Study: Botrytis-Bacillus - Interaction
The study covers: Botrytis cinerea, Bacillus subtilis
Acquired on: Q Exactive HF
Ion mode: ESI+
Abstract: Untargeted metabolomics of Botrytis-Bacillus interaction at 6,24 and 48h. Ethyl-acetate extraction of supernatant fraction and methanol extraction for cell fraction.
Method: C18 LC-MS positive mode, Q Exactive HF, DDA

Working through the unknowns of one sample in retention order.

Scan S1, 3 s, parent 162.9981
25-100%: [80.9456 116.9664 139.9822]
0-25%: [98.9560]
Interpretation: Likely inorganic or metal-containing ion. Confidence 0.80.

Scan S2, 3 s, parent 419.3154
25-100%: [57.0706 [C4H9+] 71.0861 [C5H11+] 85.1018 [C6H13+] 149.0234 [C8H5O3+]]
0-25%: [103.9679 224.1379 356.9558 357.6716]
Interpretation: C26H43O4+; most likely C26H42O4 as [M+H]+. No structure assigned. Likely class: Benzene and substituted derivatives. Confidence 0.97.
Ranked candidates for C26H42O4 [M+H]+: Diisononyl phthalate, CC(C)CCCCCCOC(=O)c1ccccc1C(=O)OCCCCCCC(C)C: 30% | Bis(3,5,5-trimethylhexyl) phthalate, CC(CCOC(=O)c1ccccc1C(=O)OCCC(C)CC(C)(C)C)CC(C)(C)C: 5% | bis(2,4-dimethylheptyl) benzene-1,2-dicarboxylate, CCCC(C)CC(C)COC(=O)c1ccccc1C(=O)OCC(C)CC(C)CCC: 3% | something else: 62%

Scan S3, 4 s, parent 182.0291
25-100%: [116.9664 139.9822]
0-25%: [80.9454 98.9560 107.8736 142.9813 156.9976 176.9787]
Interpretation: Likely inorganic or metal-containing ion. Confidence 0.80.

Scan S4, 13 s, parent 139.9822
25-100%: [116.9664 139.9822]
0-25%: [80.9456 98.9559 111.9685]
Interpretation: Likely inorganic or metal-containing ion. Confidence 0.80.

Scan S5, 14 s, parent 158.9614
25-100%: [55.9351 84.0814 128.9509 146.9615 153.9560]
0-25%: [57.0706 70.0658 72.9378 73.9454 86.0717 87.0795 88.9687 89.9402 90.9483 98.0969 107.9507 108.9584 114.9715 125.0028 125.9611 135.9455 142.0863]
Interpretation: Probably not a sample metabolite as such: iron adduct ion, FeC3H5NO3+. Confidence 0.96.

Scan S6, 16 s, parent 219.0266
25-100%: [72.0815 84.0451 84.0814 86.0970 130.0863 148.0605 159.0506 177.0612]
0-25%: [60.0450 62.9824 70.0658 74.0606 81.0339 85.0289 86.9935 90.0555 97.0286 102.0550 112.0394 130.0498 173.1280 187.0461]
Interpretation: Fragments with one fitting formula: 130.0498 C5H8NO3+, 112.0394 C5H6NO2+, 102.0550 C4H8NO2+, 97.0286 C5H5O2+, 90.0555 C3H8NO2+, 85.0289 C4H5O2+, 84.0451 C4H6NO+, 81.0339 C5H5O+, 74.0606 C3H8NO+, 70.0658 C4H8N+, 60.0450 C2H6NO+. Often a marker: 84.0451 (glutamate or glutamine fragment); isomers are possible.

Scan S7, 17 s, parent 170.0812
25-100%: [134.0602 [C8H8NO+] 152.0707 [C8H10NO2+]]
0-25%: [124.0761 170.0813 [precursor]]
Interpretation: [M+H]+ of C8H11NO3; probably pyridoxine, Cc1ncc(CO)c(CO)c1O or a near isomer. Likely class: Pyridines and derivatives. Confidence 0.85.
Ranked candidates for C8H11NO3 [M+H]+: pyridoxine, Cc1ncc(CO)c(CO)c1O: 46% | something else: 54%

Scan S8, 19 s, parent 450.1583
25-100%: [154.0476 [C5H9NNaO3+] 450.1593 [precursor]]
0-25%: [50.0166 70.0658 [C4H8N+] 95.0108 [C3H4NaO2+] 97.0288 [C5H5O2+] 113.0214 [C3H6NaO3+] 126.0548 [C6H8NO2+] 143.0330 200.9336 210.0745 [C8H13NNaO4+] 221.0014 221.0271 [C5H10NaO8+] 226.0689 [C8H13NNaO5+] 240.0854 [C9H15NNaO5+] 288.1068 [C10H19NNaO7+] 302.1217 [C11H21NNaO7+] 316.1008 [C11H19NNaO8+] 330.1165 [C12H21NNaO8+] 360.1263 414.1353 432.1509]
Interpretation: C16H29NNaO12+; most likely C16H29NO12 as [M+Na]+. No structure assigned. Confidence 0.73.

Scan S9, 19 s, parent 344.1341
25-100%: [123.0442 [C7H7O2+] 127.0394 [C6H7O3+] 136.0758 [C8H10NO+] 148.0758 [C9H10NO+] 165.0548 [C9H9O3+] 182.0813 [C9H12NO3+] 194.0812 [C10H12NO3+] 280.1180 [C14H18NO5+] 308.1129 [C15H18NO6+] 326.1234 [C15H20NO7+]]
0-25%: [69.0341 [C4H5O+] 85.0289 [C4H5O2+] 97.0288 [C5H5O2+] 107.0495 [C7H7O+] 119.0495 [C8H7O+] 143.0576 144.0656 [C6H10NO3+] 147.0441 [C9H7O2+] 161.0688 219.9934 260.0911 262.1068]
Interpretation: [M+H]+ of C15H21NO8; probably N-Fructosyl tyrosine, O=C(O)C(Cc1ccc(O)cc1)NCC1(O)OC(CO)C(O)C1O or a near isomer. Likely class: Carboxylic acids and derivatives. Confidence 0.83.
Ranked candidates for C15H21NO8 [M+H]+: N-(1-deoxy-fructopyranos-1-yl)-tyrosine betaine, O=C(O)C(Cc1ccc(O)cc1)NCC1(O)OCC(O)C(O)C1O: 18% | N-Fructosyl tyrosine, O=C(O)C(Cc1ccc(O)cc1)NCC1(O)OC(CO)C(O)C1O: 17% | O=C(O)C(Cc1ccc(O)cc1)NCC(=O)C(O)C(O)C(O)CO: 3% | something else: 62%

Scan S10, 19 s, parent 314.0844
25-100%: [296.0741 [C11H15NNaO7+] 314.0847 [precursor]]
0-25%: [86.0969 97.0289 [C5H5O2+] 110.0714 136.0620 152.0319 [C5H7NNaO3+] 152.0563 [C4H10NO5+] 152.0698 164.0560 224.0526 224.1036 224.1566 234.0735 268.0932 278.0631 278.0938 296.1026]
Interpretation: [M+Na]+ of C11H17NO8; a weak lead is N-Fructosyl pyroglutamate, O=C(O)C1CCC(=O)N1CC1(O)OC(CO)C(O)C1O or something close to it. Confidence 0.52.
Ranked candidates for C11H17NO8 [M+Na]+: N-Fructosyl pyroglutamate, O=C(O)C1CCC(=O)N1CC1(O)OC(CO)C(O)C1O: 17% | O=C(O)C1CCC(=O)N1CC1(O)OCC(O)C(O)C1O: 9% | something else: 74%

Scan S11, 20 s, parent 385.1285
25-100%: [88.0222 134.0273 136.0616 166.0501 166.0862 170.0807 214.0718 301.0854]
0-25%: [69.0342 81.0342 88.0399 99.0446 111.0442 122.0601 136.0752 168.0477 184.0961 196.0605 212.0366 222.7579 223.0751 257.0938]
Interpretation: Neutral losses: C6H10O5 to 223.0751. Fragments with one fitting formula: 122.0601 C7H8NO+, 111.0442 C6H7O2+, 99.0446 C5H7O2+, 88.0399 C3H6NO2+, 81.0342 C5H5O+, 69.0342 C4H5O+.

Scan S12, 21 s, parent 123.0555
25-100%: [123.0555 [precursor]]
0-25%: [53.0393 67.0549 [C5H7+] 80.0501 [C5H6N+] 95.0496 96.0449 [C5H6NO+] 105.0371 105.0451 105.0742 106.0290 [C6H4NO+]]
Interpretation: [M+H]+ of C6H6N2O, probably Nicotinamide, NC(=O)c1cccnc1. Likely class: Pyridines and derivatives. Confidence 0.82.
Ranked candidates for C6H6N2O [M+H]+: Nicotinamide, NC(=O)c1cccnc1: 82% | something else: 18%

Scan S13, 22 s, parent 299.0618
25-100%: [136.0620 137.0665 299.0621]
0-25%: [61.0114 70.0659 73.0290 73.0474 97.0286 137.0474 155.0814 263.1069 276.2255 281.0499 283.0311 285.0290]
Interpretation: Fragments with one fitting formula: 136.0620 C5H6N5+, 97.0286 C5H5O2+, 73.0290 C3H5O2+. Often a marker: 136.0620 (protonated adenine); isomers are possible.

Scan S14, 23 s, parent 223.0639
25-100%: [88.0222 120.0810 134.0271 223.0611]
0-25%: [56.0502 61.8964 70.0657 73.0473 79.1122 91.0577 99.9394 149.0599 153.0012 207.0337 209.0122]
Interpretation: Fragments with one fitting formula: 120.0810 C8H10N+, 70.0657 C4H8N+. Often a marker: 120.0810 (phenylalanine immonium); isomers are possible.

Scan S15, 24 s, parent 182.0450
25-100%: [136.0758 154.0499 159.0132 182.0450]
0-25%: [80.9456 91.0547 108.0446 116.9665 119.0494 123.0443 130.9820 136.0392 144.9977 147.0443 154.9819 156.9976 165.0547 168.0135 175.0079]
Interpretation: C8H8NO4+; most likely C8H7NO4 as [M+H]+. No structure assigned. Some main peaks are unassigned, so the spectrum may be mixed.

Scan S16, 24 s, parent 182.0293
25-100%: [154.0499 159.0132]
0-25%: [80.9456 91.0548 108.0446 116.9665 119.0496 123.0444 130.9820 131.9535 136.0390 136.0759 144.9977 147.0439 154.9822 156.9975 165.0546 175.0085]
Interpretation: Likely inorganic or metal-containing ion. This scan alone may not settle the call. Confidence 0.78.

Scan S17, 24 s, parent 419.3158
25-100%: [57.0707 [C4H9+] 71.0862 [C5H11+] 85.1016 [C6H13+] 149.0236 [C8H5O3+] 218.0939 [C13H14O3+•]]
0-25%: [67.1001 86.0969 102.0549 119.0848 218.1205 218.1312 300.1537 303.3159 303.3492 323.0349 354.1343]
Interpretation: C26H43O4+; most likely C26H42O4 as [M+H]+. No structure assigned. Likely class: Benzene and substituted derivatives. Confidence 0.94.
Ranked candidates for C26H42O4 [M+H]+: Diisononyl phthalate, CC(C)CCCCCCOC(=O)c1ccccc1C(=O)OCCCCCCC(C)C: 30% | Bis(3,5,5-trimethylhexyl) phthalate, CC(CCOC(=O)c1ccccc1C(=O)OCCC(C)CC(C)(C)C)CC(C)(C)C: 5% | bis(2,4-dimethylheptyl) benzene-1,2-dicarboxylate, CCCC(C)CC(C)COC(=O)c1ccccc1C(=O)OCC(C)CC(C)CCC: 3% | something else: 62%

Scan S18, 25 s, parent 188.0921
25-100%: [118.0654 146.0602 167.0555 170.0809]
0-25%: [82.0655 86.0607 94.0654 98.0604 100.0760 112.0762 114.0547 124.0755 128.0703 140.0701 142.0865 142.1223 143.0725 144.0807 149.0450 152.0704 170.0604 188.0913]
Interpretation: Ion formula C8H14NO4+; adduct and structure open. This scan alone may not settle the call. Some main peaks are unassigned, so the spectrum may be mixed.

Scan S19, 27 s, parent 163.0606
25-100%: [69.0341 [C4H5O+] 85.0290 [C4H5O2+] 149.0449 [C5H9O5+]]
0-25%: [62.0467 121.0648 146.1437 163.0612 [precursor]]
Interpretation: Best ion formula, uncertain: C6H11O5+. Confidence 0.83.

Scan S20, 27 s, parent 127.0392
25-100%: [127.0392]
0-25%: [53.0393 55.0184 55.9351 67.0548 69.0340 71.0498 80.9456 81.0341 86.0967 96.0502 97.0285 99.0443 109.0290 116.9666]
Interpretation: Neutral losses: H2O to 109.0290, CO to 99.0443, CH2O2 to 81.0341, C2H2O3 to 53.0393. Fragments with one fitting formula: 109.0290 C6H5O2+, 99.0443 C5H7O2+, 97.0285 C5H5O2+, 81.0341 C5H5O+, 71.0498 C4H7O+, 69.0340 C4H5O+, 67.0548 C5H7+, 55.0184 C3H3O+.

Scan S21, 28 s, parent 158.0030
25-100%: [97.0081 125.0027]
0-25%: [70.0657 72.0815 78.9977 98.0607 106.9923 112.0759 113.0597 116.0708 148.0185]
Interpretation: No confident match or formula.

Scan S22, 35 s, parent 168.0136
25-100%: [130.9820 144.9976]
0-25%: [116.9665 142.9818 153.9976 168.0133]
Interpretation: Likely inorganic or metal-containing ion. This scan alone may not settle the call. Confidence 0.78.
